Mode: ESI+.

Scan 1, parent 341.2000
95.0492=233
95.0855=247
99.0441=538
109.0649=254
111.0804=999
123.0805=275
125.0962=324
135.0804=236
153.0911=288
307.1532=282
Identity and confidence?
Low-mass fragments fit 95.0855 C7H11+. Elutes at 145 s.

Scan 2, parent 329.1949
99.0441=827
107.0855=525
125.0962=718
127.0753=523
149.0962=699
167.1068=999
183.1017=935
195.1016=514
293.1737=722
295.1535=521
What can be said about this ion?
Likely formula C17H28O6 ([M+H]+, ion C17H29O6+). This ion alone may not settle the call. Elutes at 145 s.
Fragment ions: 99.0441: C5H7O2+; 107.0855: C8H11+; 127.0753: C7H11O2+; 149.0962: C10H13O+; 167.1068: C10H15O2+; 183.1017: C10H15O3+; 195.1016: C11H15O3+; 293.1737: C17H25O4+ (2 H2O lost); 295.1535: C16H23O5+ (CH6O lost)

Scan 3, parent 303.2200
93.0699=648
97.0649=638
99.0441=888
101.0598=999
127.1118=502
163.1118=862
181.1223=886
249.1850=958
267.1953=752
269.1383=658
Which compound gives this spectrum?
Low-mass fragments fit 93.0699 C7H9+. Elutes at 145 s.

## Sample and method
Source: Homo sapiens
Instrument: Q Exactive
Method: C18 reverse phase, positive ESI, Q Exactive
Extract: ethanol-water (9:1)
Time: day 7
Material: arm skin swab
Tags: SEED, untargeted metabolomics, fecal
